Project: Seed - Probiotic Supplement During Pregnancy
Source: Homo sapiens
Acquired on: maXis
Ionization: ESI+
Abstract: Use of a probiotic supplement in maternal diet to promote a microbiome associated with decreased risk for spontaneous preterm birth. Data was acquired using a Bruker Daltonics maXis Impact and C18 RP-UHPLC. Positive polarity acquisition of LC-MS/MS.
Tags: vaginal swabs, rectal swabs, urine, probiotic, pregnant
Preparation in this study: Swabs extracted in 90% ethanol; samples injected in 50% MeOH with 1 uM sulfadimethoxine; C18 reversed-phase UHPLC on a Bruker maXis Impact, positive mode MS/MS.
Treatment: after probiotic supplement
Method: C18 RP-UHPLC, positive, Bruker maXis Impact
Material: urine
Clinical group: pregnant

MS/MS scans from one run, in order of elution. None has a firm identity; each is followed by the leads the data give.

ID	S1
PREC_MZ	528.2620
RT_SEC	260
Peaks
- (119.0851, 76)
- (145.1015, 82) = C11H13+
- (147.1193, 128)
- (149.1319, 77)
- (161.1322, 87)
- (173.1347, 101)
- (199.1506, 102)
- (201.1682, 96) = C12H25S+
- (215.1841, 128) = C13H27S+
- (216.1835, 78)
- (229.1595, 89) = C16H21O+
- (241.1981, 86)
- (245.1532, 150)
- (279.2127, 83) = C21H27+
- (297.2213, 86) = C21H29O+
- (309.2590, 1000) = C23H33+
- (310.2639, 240)
- (311.2672, 72)
- (319.2433, 82) = C24H31+
- (337.2555, 371) = C24H33O+
- (338.2601, 131)
- (351.2141, 74) = C24H31S+
- (355.2314, 135) = C20H35O3S+
- (355.2640, 593) = C24H35O2+
- (356.2678, 306)
- (412.2883, 119) = C23H42NO3S+
- (430.2953, 438)
- (431.3019, 146)
Call: Ion C26H42NO8S+, likely [M+H]+ of C26H41NO8S; structure open. Likely class: Steroids and steroid derivatives. Confidence 0.79.
Candidates for C26H41NO8S [M+H]+, with the chance of each: CC(CCC(=O)NCC(=O)O)C1CCC2C3CCC4CC(OS(=O)(=O)O)CCC4(C)C3CC(=O)C12C (in silico), p=0.12; something else, p=0.88

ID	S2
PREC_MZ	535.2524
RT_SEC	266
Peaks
- (161.1333, 32)
- (199.0226, 67) = C6H8NaO6+
- (217.0325, 73) = C6H10NaO7+
- (221.1513, 31)
- (322.2776, 54)
- (357.2414, 393) = C21H34NaO3+
- (358.2440, 55)
- (359.2202, 1000) = C20H32NaO4+
- (360.1895, 34)
- (360.2253, 176)
- (361.2388, 47)
- (533.2711, 98)
- (535.2474, 76)
Call: Ion C26H40NaO10+, likely [M+Na]+ of C26H40O10; structure open. Confidence 0.72.

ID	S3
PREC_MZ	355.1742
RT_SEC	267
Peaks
- (69.0701, 83) = C5H9+
- (79.0527, 66)
- (83.0499, 120) = C5H7O+
- (83.0857, 287) = C6H11+
- (85.0286, 266) = C4H5O2+
- (93.0705, 240) = C7H9+
- (95.0842, 68)
- (97.0657, 167) = C6H9O+
- (97.1028, 76)
- (105.0705, 69) = C8H9+
- (107.0862, 226) = C8H11+
- (109.1023, 150) = C8H13+
- (111.0831, 101)
- (131.0875, 82)
- (135.1182, 739) = C10H15+
- (144.1022, 281)
- (145.1012, 81) = C11H13+
- (149.1324, 79) = C11H17+
- (153.1285, 1000) = C10H17O+
- (154.1341, 111)
- (157.0105, 81)
- (163.0012, 221)
- (199.0230, 549) = C6H8NaO6+
- (200.0271, 80)
- (217.0330, 606) = C6H10NaO7+
- (232.1200, 419)
- (256.1531, 78)
- (355.1731, 206) = precursor
Call: Best ion formula, uncertain: C16H28NaO7+. Confidence 0.56.
Candidates for C16H28O7 [M+Na]+, with the chance of each: CC1CCC(C(C)C)C(OC2OC(C(=O)O)C(O)C(O)C2O)C1, p=0.35; something else, p=0.65

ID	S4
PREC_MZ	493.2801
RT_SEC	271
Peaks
- (95.0864, 141) = C7H11+
- (133.1030, 123)
- (145.1022, 109) = C11H13+
- (147.1194, 132)
- (149.0616, 111)
- (149.1349, 120)
- (159.1188, 146)
- (161.1337, 205) = C12H17+
- (171.1199, 128)
- (173.1348, 139)
- (175.1483, 229) = C13H19+
- (187.1502, 141) = C14H19+
- (199.1488, 142) = C15H19+
- (215.1797, 132) = C16H23+
- (227.1804, 103) = C17H23+
- (229.0851, 102)
- (241.1969, 149) = C18H25+
- (255.2128, 117) = C19H27+
- (257.2279, 121) = C19H29+
- (271.2074, 168) = C19H27O+
- (281.2291, 612) = C21H29+
- (282.2294, 116)
- (283.2444, 411) = C21H31+
- (299.2390, 1000) = C21H31O+
- (300.2435, 242)
- (301.2508, 186)
- (316.1919, 178)
- (317.2493, 354) = C21H33O2+
Call: Best ion formula, uncertain: C27H41O8+. Confidence 0.73.
Candidates, with the chance of each: CC(=O)C1CCC2C3CC=C4CC(OC5OC(C(=O)O)C(O)C(O)C5O)CCC4(C)C3CCC12C as [M+H]+ (in silico), p=0.09; 17alpha-hydroxypregnanolone glucuronide, CC(=O)C1(O)CCC2C3CCC4CC(OC5OC(C(=O)O)C(O)C(O)C5O)CCC4(C)C3CCC21C as [M+H-H2O]+, p=0.03; something else, p=0.88

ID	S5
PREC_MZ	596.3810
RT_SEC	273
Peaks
- (84.0437, 40)
- (126.0555, 439) = C6H8NO2+
- (138.0562, 1000) = C7H8NO2+
- (139.0588, 46)
- (144.0662, 308) = C6H10NO3+
- (147.1145, 49)
- (161.1331, 55) = C12H17+
- (168.0675, 545)
- (169.0701, 40)
- (186.0778, 460) = C8H12NO4+
- (204.0878, 488) = C8H14NO5+
- (205.0931, 40)
- (215.1860, 50)
- (344.1710, 41) = C16H26NO7+
- (355.2642, 47) = C24H35O2+
- (357.2791, 130) = C24H37O2+
- (358.2816, 62)
- (401.2263, 57)
- (419.2112, 67)
- (419.2388, 54)
- (422.2849, 41)
- (463.2347, 60)
- (509.2347, 57)
- (555.2622, 64)
- (556.2572, 39)
- (557.2685, 69)
- (567.2411, 44)
- (569.2570, 82)
Call: [M+H]+ of C32H53NO9; a weak lead is CC(=O)NC1C(OC2CC3C4CCC(C(C)CCC(=O)O)C4(C)CCC3C3(C)CCC(O)CC23)OC(CO)C(O)C1O or something close to it. Confidence 0.52.
Candidates for C32H53NO9 [M+H]+, with the chance of each: CC(=O)NC1C(OC2CC3C4CCC(C(C)CCC(=O)O)C4(C)CCC3C3(C)CCC(O)CC23)OC(CO)C(O)C1O, p=0.11; CC(=O)NC1C(OC2CCC3(C)C(C2)CC(O)C2C3CCC3(C)C(C(C)CCC(=O)O)CCC23)OC(CO)C(O)C1O, p=0.08; CC(=O)NC1C(OC2CC3CC(O)CCC3(C)C3CCC4(C)C(C(C)CCC(=O)O)CCC4C23)OC(CO)C(O)C1O, p=0.05; CC(=O)NC1C(OC2CCC3(C)C(CCC4C3CC(O)C3(C)C(C(C)CCC(=O)O)CCC43)C2)OC(CO)C(O)C1O, p=0.05; CC(=O)NC1C(OC2CCC3(C)C(C2)C(O)CC2C4CCC(C(C)CCC(=O)O)C4(C)CCC23)OC(CO)C(O)C1O, p=0.04; something else, p=0.67

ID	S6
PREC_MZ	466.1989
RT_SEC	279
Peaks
- (123.0458, 148)
- (225.1044, 75) = C14H13N2O+
- (241.1396, 64)
- (267.1132, 62) = C16H15N2O2+
- (270.1037, 71) = C18H12N3+
- (271.1084, 150) = C15H15N2O3+
- (272.1151, 97) = C12H18NO6+
- (283.1116, 78) = C19H13N3+•
- (285.1236, 292) = C16H17N2O3+
- (286.1280, 149)
- (287.1412, 78) = C16H19N2O3+
- (289.1793, 475) = C16H23N3O2+•
- (290.1847, 76)
- (297.1281, 172) = C22H17O+
- (331.1320, 138) = C17H19N2O5+
- (332.1436, 67)
- (333.1433, 73)
- (343.1292, 223) = C18H19N2O5+
- (345.1497, 65) = C23H21O3+
- (346.1535, 70)
- (378.1441, 96)
- (388.1695, 194)
- (389.1596, 140) = C19H23N3O6+•
- (393.1695, 94) = C22H23N3O4+•
- (406.1781, 750) = C23H24N3O4+
- (407.1826, 233)
- (427.2446, 80)
- (466.1982, 1000) = precursor
Call: Best ion formula, uncertain: C25H28N3O6+. Confidence 0.75.
Candidates for C25H27N3O6 [M+H]+, with the chance of each: C=CC1=C(C)C(=Cc2[nH]c(C=C3NC(=O)C(C)=C3CCC(=O)O)c(CCC(=O)O)c2C)NC1=O, p=0.30; Uroerythrin, C=CC1=C(C)C(=O)N=C1C=c1[nH]c(=Cc2[nH]c(O)c(C)c2CCC(=O)O)c(CCC(=O)O)c1C, p=0.30; something else, p=0.40

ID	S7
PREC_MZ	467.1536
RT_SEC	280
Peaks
- (107.0872, 39)
- (147.1189, 49)
- (161.1370, 51)
- (199.0254, 45) = C8H7O6+
- (217.0341, 35)
- (273.1141, 45) = C16H17O4+
- (289.1805, 117)
- (291.1210, 1000) = C14H20NaO5+
- (292.1251, 174)
- (293.1192, 35)
- (297.1286, 37)
- (343.1245, 64) = C12H23O11+
- (406.1717, 85)
- (407.1857, 37)
- (412.2839, 61)
- (427.2475, 53)
- (452.2797, 65)
Call: Best ion formula, uncertain: C20H28NaO11+. A better scan would help confirm this. Confidence 0.73.
Candidates for C20H28O11 [M+Na]+, with the chance of each: CC12CCC(C(=O)OC3OC(C(=O)O)C(O)C(O)C3O)C(CCC(=O)O)C1CCC2=O, p=0.15; something else, p=0.85

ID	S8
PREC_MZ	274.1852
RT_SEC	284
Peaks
- (67.0551, 77) = C5H7+
- (71.0487, 60) = C4H7O+
- (81.0706, 654) = C6H9+
- (82.0734, 48)
- (83.0854, 50) = C6H11+
- (85.0656, 45) = C5H9O+
- (91.0544, 153) = C7H7+
- (93.0715, 120)
- (95.0865, 1000) = C7H11+
- (96.0895, 61)
- (98.9771, 72)
- (105.0723, 91)
- (107.0865, 68) = C8H11+
- (109.0646, 48) = C7H9O+
- (109.1009, 102) = C8H13+
- (111.0824, 51)
- (119.0854, 309) = C9H11+
- (123.0809, 50) = C8H11O+
- (133.1025, 154) = C10H13+
- (135.1175, 171) = C10H15+
- (137.1333, 603) = C10H17+
- (138.1358, 155)
- (161.1341, 479) = C12H17+
- (162.1363, 109)
Call: Best ion formula, uncertain: C14H28NO2S+. Confidence 0.71.

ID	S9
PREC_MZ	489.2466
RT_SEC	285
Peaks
- (133.0997, 54)
- (135.1190, 30)
- (149.1337, 32)
- (151.1094, 36)
- (157.0130, 82)
- (163.0013, 171) = C6H4NaO4+
- (173.1380, 51)
- (181.0132, 162) = C8H5O5+
- (199.0230, 1000) = C6H8NaO6+
- (200.0255, 62)
- (217.0356, 219) = C8H9O7+
- (255.2129, 88) = C19H27+
- (256.2137, 31)
- (275.1639, 32)
- (279.2324, 46)
- (313.2153, 516) = C19H30NaO2+
- (314.2177, 162)
- (317.2133, 36)
- (331.2248, 190) = C19H32NaO3+
- (332.2280, 48)
- (489.2430, 361) = precursor
Call: [M+Na]+ of C25H38O8; probably Androsterone glucuronide, CC12CCC3C(CCC4CC(OC5OC(C(=O)O)C(O)C(O)C5O)CCC43C)C1CCC2=O or a near isomer. Confidence 0.89.
Candidates for C25H38O8 [M+Na]+, with the chance of each: Androsterone glucuronide, CC12CCC3C(CCC4CC(OC5OC(C(=O)O)C(O)C(O)C5O)CCC43C)C1CCC2=O, p=0.89; 5alpha-dihydrotestosterone 17-O-(beta-glucuronate), CC12CCC(=O)CC1CCC1C2CCC2(C)C(OC3OC(C(=O)O)C(O)C(O)C3O)CCC12, p=0.05; something else, p=0.06

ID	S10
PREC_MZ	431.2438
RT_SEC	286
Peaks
- (91.0571, 43)
- (93.0718, 31)
- (107.0845, 67)
- (119.0864, 55) = C9H11+
- (121.1015, 83) = C9H13+
- (131.0896, 38)
- (133.1010, 39)
- (135.1162, 52)
- (145.1038, 225)
- (147.1172, 282) = C11H15+
- (148.1209, 47)
- (159.1177, 178) = C12H15+
- (161.1341, 346) = C12H17+
- (162.1384, 54)
- (171.1176, 41) = C13H15+
- (173.1355, 130)
- (175.1523, 32)
- (185.1335, 78) = C14H17+
- (187.1496, 44) = C14H19+
- (189.1633, 38)
- (199.1495, 65) = C15H19+
- (203.1833, 34)
- (209.1206, 42)
- (210.1225, 39)
- (213.1661, 59) = C16H21+
- (255.2116, 1000) = C19H27+
- (256.2150, 246)
- (431.2444, 115) = precursor
Call: [M+H-2H2O]+ of C25H38O8; probably Androsterone glucuronide, CC12CCC3C(CCC4CC(OC5OC(C(=O)O)C(O)C(O)C5O)CCC43C)C1CCC2=O or a near isomer. Likely class: Steroids and steroid derivatives. Confidence 0.81.
Candidates for C25H38O8 [M+H-2H2O]+, with the chance of each: Androsterone glucuronide, CC12CCC3C(CCC4CC(OC5OC(C(=O)O)C(O)C(O)C5O)CCC43C)C1CCC2=O, p=0.81; 5alpha-dihydrotestosterone 17-O-(beta-glucuronate), CC12CCC(=O)CC1CCC1C2CCC2(C)C(OC3OC(C(=O)O)C(O)C(O)C3O)CCC12, p=0.06; something else, p=0.13

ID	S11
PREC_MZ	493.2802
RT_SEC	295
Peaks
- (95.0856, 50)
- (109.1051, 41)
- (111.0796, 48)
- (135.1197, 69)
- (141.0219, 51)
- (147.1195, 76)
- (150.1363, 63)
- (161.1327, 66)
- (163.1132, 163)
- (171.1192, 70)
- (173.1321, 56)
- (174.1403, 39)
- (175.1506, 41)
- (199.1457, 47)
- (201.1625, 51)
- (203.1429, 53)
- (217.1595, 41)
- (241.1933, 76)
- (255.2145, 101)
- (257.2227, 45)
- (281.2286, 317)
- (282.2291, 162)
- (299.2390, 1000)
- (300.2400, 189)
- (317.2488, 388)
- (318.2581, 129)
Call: Low-mass fragments fit 163.1132 C11H15O+, 161.1327 C12H17+.

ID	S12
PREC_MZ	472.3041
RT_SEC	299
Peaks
- (454.2931, 474) = C26H41NNaO4+
- (455.2960, 134)
- (456.3045, 46)
- (470.2573, 14)
- (472.3045, 1000) = precursor
Call: Best ion formula, uncertain: C26H43NNaO5+. Confidence 0.56.
Candidates for C26H43NO5 [M+Na]+, with the chance of each: glycodeoxycholic acid, CC(CCC(=O)NCC(=O)O)C1CCC2C3CCC4CC(O)CCC4(C)C3CC(O)C12C, p=0.30; something else, p=0.70

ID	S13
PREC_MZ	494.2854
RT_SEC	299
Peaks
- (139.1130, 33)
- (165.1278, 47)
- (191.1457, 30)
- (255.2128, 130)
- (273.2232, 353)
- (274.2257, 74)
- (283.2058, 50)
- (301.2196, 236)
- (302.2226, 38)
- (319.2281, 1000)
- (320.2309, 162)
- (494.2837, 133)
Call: Best ion formula, uncertain: C27H41O8+. The selected precursor is its M+1 isotope peak. Confidence 0.68.

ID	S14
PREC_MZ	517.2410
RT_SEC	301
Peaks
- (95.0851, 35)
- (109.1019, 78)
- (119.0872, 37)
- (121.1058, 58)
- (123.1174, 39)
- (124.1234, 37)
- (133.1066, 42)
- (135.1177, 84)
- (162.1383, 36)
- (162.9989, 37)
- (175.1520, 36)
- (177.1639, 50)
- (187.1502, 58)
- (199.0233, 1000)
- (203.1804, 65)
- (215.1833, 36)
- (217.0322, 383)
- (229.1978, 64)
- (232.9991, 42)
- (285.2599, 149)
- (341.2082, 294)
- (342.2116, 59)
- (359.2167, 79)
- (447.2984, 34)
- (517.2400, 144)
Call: Precursor loses C6H8O6 to 341.2082. Low-mass fragments fit 135.1177 C10H15+, 109.1019 C8H13+.

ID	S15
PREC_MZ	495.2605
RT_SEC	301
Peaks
- (95.0855, 50) = C7H11+
- (109.1025, 72) = C8H13+
- (121.1026, 54) = C9H13+
- (135.1193, 57)
- (141.0199, 97) = C6H5O4+
- (147.1185, 67) = C11H15+
- (149.1342, 62) = C11H17+
- (161.1362, 36)
- (163.1497, 41) = C12H19+
- (165.1299, 81)
- (165.1613, 43)
- (175.1486, 39)
- (189.1663, 74)
- (191.1451, 39)
- (203.1812, 59) = C15H23+
- (255.2140, 92)
- (273.2243, 426) = C19H29O+
- (274.2299, 46)
- (283.2038, 50)
- (285.2603, 284) = C21H33+
- (286.2630, 69)
- (301.2185, 238) = C20H29O2+
- (302.2203, 100)
- (319.2290, 1000) = C20H31O3+
- (320.2320, 270)
- (321.2335, 47)
- (492.2690, 55)
- (493.2779, 65)
Call: Best ion formula, uncertain: C26H39O9+. Confidence 0.62.
Candidates for C26H38O9 [M+H]+, with the chance of each: CC12CCC3C(CCC4C(C)(C(=O)OC5OC(C(=O)O)C(O)C(O)C5O)CCCC34C)(CC1=O)C2 (in silico), p=0.11; something else, p=0.89

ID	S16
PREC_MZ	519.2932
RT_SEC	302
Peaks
- (135.1186, 32)
- (149.1329, 51) = C11H17+
- (157.0115, 41) = C4H6NaO5+
- (163.0015, 129) = C6H4NaO4+
- (175.1501, 79) = C13H19+
- (181.0130, 71)
- (189.1656, 44) = C14H21+
- (199.0225, 1000) = C6H8NaO6+
- (200.0247, 79)
- (203.1813, 56) = C15H23+
- (217.0334, 227) = C6H10NaO7+
- (285.2599, 83) = C21H33+
- (517.2483, 60)
- (519.2932, 571) = precursor
Call: [M+Na]+ of C27H44O8; probably Pregnanediol glucuronide, CC(O)C1CCC2C3CCC4CC(OC5OC(C(=O)O)C(O)C(O)C5O)CCC4(C)C3CCC12C or a near isomer. Likely class: Steroids and steroid derivatives. Confidence 0.72.
Candidates for C27H44O8 [M+Na]+, with the chance of each: Pregnanediol glucuronide, CC(O)C1CCC2C3CCC4CC(OC5OC(C(=O)O)C(O)C(O)C5O)CCC4(C)C3CCC12C, p=0.72; something else, p=0.28

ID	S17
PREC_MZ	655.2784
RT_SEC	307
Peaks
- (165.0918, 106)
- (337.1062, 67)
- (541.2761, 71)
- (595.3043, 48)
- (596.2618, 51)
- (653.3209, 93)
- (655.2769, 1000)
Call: Ion formula C36H39N4O8+; adduct and structure open. A better scan would help confirm this.

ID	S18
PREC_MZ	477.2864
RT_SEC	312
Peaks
- (105.0698, 72) = C8H9+
- (107.0878, 67)
- (109.1015, 125) = C8H13+
- (121.1016, 72) = C9H13+
- (133.0997, 62)
- (135.1183, 190) = C10H15+
- (145.1012, 73) = C11H13+
- (147.1183, 177) = C11H15+
- (149.1346, 88)
- (159.1193, 128)
- (161.1324, 188) = C12H17+
- (163.1498, 113) = C12H19+
- (173.1334, 171) = C13H17+
- (175.1493, 198) = C13H19+
- (187.1521, 152)
- (201.1644, 206) = C15H21+
- (203.1787, 61)
- (213.1657, 86) = C16H21+
- (227.1802, 104) = C17H23+
- (231.2109, 131) = C17H27+
- (243.2159, 70)
- (257.2286, 233) = C19H29+
- (258.2313, 72)
- (283.2430, 1000) = C21H31+
- (284.2452, 329)
- (285.2507, 63)
- (301.2532, 570) = C21H33O+
- (302.2549, 82)
Call: Best ion formula, uncertain: C27H41O7+. Confidence 0.72.

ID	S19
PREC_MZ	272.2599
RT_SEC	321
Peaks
- (86.0591, 106)
- (100.0755, 97) = C5H10NO+
- (101.0798, 55)
- (198.1876, 48)
- (254.2492, 1000) = C16H32NO+
- (255.2545, 139)
- (256.2563, 61)
- (272.2621, 229) = precursor
Call: Ion C16H34NO2+, likely [M+H]+ of C16H33NO2; structure open. A better scan would help confirm this. Confidence 0.73.
